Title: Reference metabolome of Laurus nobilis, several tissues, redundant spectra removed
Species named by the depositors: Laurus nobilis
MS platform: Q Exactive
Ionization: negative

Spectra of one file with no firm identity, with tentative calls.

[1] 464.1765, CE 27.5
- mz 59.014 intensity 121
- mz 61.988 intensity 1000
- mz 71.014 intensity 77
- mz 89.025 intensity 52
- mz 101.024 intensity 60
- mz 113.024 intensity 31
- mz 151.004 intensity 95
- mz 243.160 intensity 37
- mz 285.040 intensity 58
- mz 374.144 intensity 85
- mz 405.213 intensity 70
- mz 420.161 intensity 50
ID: Small ions: 101.024 C4H5O3-, 89.025 C3H5O3-, 71.014 C3H3O2-, 59.014 C2H3O2-.

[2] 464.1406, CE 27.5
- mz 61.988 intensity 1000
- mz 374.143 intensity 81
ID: Candidate ion formulas, none certain: C18H26NO13-, score 0.78.

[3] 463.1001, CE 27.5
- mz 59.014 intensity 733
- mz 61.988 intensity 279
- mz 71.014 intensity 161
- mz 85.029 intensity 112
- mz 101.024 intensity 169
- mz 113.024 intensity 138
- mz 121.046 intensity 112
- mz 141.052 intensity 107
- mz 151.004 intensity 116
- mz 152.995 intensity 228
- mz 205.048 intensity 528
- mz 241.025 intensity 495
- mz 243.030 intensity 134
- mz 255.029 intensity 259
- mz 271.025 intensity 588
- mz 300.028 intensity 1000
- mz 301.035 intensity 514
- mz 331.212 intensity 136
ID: Small ions: 113.024 C5H5O3-, 101.024 C4H5O3-, 85.029 C4H5O2-, 71.014 C3H3O2-, 59.014 C2H3O2-.

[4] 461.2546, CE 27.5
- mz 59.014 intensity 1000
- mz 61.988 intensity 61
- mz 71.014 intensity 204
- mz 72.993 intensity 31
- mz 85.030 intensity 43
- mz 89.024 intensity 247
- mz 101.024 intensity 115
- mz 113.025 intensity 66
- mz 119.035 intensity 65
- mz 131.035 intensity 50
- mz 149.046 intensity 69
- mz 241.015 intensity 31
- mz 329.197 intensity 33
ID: Candidate ion formulas, none certain: C26H37O7-, score 0.89. The first would be C26H38O7 as [M-H]-. If C26H37O7-: assigned ions: 149.046 C5H9O5-, 131.035 C5H7O4-, 119.035 C4H7O4-, 113.025 C5H5O3-, 101.024 C4H5O3-, 89.024 C3H5O3-, 85.030 C4H5O2-, 71.014 C3H3O2-, 59.014 C2H3O2-. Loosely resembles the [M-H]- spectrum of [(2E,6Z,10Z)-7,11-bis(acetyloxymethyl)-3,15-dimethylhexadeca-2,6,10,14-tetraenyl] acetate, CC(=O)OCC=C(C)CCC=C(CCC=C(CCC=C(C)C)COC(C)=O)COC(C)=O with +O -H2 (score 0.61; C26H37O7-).

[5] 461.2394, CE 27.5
- mz 55.019 intensity 42 <C3H3O->
- mz 59.014 intensity 358 <C2H3O2->
- mz 61.988 intensity 60
- mz 71.014 intensity 684 <C3H3O2->
- mz 73.030 intensity 290 <C3H5O2->
- mz 83.014 intensity 196 <C4H3O2->
- mz 85.030 intensity 346 <C4H5O2->
- mz 89.025 intensity 114 <C3H5O3->
- mz 99.009 intensity 125 <C4H3O3->
- mz 101.025 intensity 656 <C4H5O3->
- mz 113.025 intensity 268 <C5H5O3->
- mz 125.025 intensity 58 <C6H5O3->
- mz 159.030 intensity 53 <C6H7O5->
- mz 161.046 intensity 385 <C6H9O5->
- mz 167.108 intensity 48 <C10H15O2->
- mz 315.181 intensity 990 <C16H27O6- (loss of C6H10O4)>
- mz 316.185 intensity 106
- mz 461.239 intensity 1000 <C22H37O10- (precursor)>
ID: [M-H]- of C22H38O10; probably CC1OC(OCC2OC(OCC3CCC4CC3C4(C)C)C(O)C(O)C2O)C(O)C(O)C1O or a near isomer. (p = 0.72)

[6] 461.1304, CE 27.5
- mz 59.014 intensity 60 <C2H3O2->
- mz 71.014 intensity 40 <C3H3O2->
- mz 85.029 intensity 43 <C4H5O2->
- mz 108.022 intensity 610 <C6H4O2-•>
- mz 109.030 intensity 77 <C6H5O2->
- mz 137.024 intensity 37
- mz 152.012 intensity 1000 <C7H4O4-•>
- mz 153.017 intensity 47
- mz 163.040 intensity 32
- mz 461.130 intensity 991 <C19H25O13- (precursor)>
ID: Tentatively CC1OC(OC2C(Oc3ccc(O)c(C(=O)O)c3)OC(CO)C(O)C2O)C(O)C(O)C1O or a related isomer (C19H26O13, [M-H]-). (p = 0.52)

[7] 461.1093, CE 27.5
- mz 59.013 intensity 72
- mz 71.013 intensity 32
- mz 89.023 intensity 35
- mz 134.038 intensity 31
- mz 241.014 intensity 33
- mz 269.045 intensity 33
- mz 270.016 intensity 31
- mz 297.040 intensity 144 <C16H9O6- (loss of C6H12O5)>
- mz 298.048 intensity 893 <C16H10O6-•>
- mz 299.052 intensity 93
- mz 309.040 intensity 33
- mz 313.072 intensity 130 <C17H13O6- (loss of C5H8O5)>
- mz 326.043 intensity 68
- mz 341.067 intensity 1000 <C18H13O7- (loss of C4H8O4)>
- mz 342.070 intensity 116
- mz 371.077 intensity 45
- mz 461.111 intensity 337 <C22H21O11- (precursor)>
ID: [M-H]- of C22H22O11; probably Swertiajaponin, COc1cc2oc(-c3ccc(O)c(O)c3)cc(=O)c2c(O)c1C1OC(CO)C(O)C(O)C1O or a near isomer. (p = 0.77)

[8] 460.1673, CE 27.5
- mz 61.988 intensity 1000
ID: Candidate ion formulas, none certain: C16H30NO14-, score 0.85.

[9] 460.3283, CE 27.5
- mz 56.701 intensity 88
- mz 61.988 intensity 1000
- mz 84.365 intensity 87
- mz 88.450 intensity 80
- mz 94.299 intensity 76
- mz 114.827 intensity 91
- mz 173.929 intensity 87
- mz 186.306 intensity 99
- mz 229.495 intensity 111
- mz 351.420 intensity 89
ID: Ion formula C24H46NO7-; adduct and structure open. (p = 0.92)

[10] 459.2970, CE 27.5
- mz 59.014 intensity 144 <C2H3O2->
- mz 70.051 intensity 34
- mz 71.014 intensity 165 <C3H3O2->
- mz 73.030 intensity 260 <C3H5O2->
- mz 83.014 intensity 33
- mz 97.030 intensity 45 <C5H5O2->
- mz 101.025 intensity 1000 <C4H5O3->
- mz 113.025 intensity 41 <C5H5O3->
- mz 125.024 intensity 40 <C6H5O3->
- mz 131.035 intensity 88 <C5H7O4->
- mz 255.233 intensity 182 <C16H31O2->
- mz 269.249 intensity 55 <C17H33O2- (loss of C7H10O6)>
ID: Tentative composition C24H43O8-. (p = 0.80).
Chance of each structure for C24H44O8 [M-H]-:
0.11 18-hydroxyoctadec-9-enoic acid 18-O-glucoside, O=C(O)CCCCCCCC=CCCCCCCCCOC1OC(CO)C(O)C(O)C1O
0.05 17-hydroxyoctadec-9-enoic acid 17-O-glucoside, CC(CCCCCCC=CCCCCCCCC(=O)O)OC1OC(CO)C(O)C(O)C1O
0.84 not listed

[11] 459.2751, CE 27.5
- mz 59.014 intensity 1000 <C2H3O2->
ID: Ion C27H39O6-, likely [M-H]- of C27H40O6; structure open. (p = 0.70).
Chance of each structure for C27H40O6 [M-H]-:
0.08 COC(=O)CCC(C)C1CCC2C3C(OC(C)=O)CC4CC(=O)CCC4(C)C3CC(=O)C12C
0.04 CC(=O)OCC12CCC3C4(C)CCCC(C)(C)C4CCC3(C)C1CC(C1=CC(=O)OC1O)O2
0.88 not listed

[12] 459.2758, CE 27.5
- mz 59.014 intensity 1000 <C2H3O2->
- mz 61.988 intensity 37
ID: Ion C27H39O6-, likely [M-H]- of C27H40O6; structure open. (p = 0.70).
Chance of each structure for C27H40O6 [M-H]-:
0.14 CC(=O)OCC12CCC3C4(C)CCCC(C)(C)C4CCC3(C)C1CC(C1=CC(=O)OC1O)O2
0.07 COC(=O)CCC(C)C1CCC2C3C(OC(C)=O)CC4CC(=O)CCC4(C)C3CC(=O)C12C
0.79 not listed

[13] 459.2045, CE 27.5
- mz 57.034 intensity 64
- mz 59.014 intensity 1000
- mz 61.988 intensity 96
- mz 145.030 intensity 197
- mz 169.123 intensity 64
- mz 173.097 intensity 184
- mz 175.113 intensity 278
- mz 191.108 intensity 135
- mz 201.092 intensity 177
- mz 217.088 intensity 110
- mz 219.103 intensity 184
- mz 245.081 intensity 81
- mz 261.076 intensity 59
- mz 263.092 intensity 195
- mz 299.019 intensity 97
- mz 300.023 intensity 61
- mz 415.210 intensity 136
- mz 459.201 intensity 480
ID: Small ions: 59.014 C2H3O2-, 57.034 C3H5O-.

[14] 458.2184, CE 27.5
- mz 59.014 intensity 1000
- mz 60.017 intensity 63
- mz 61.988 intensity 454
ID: Small ions: 59.014 C2H3O2-. Candidate ion formulas, none certain: C25H32NO7-, score 0.85.

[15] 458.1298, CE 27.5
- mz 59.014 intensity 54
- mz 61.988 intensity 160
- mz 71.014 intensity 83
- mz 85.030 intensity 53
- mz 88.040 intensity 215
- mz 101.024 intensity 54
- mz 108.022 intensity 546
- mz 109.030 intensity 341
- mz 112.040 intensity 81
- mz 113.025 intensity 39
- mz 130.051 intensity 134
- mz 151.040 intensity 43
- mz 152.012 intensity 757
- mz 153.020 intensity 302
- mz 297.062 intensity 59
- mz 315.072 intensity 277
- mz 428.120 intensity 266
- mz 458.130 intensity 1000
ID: Likely metal adduct ion. (p = 0.53)
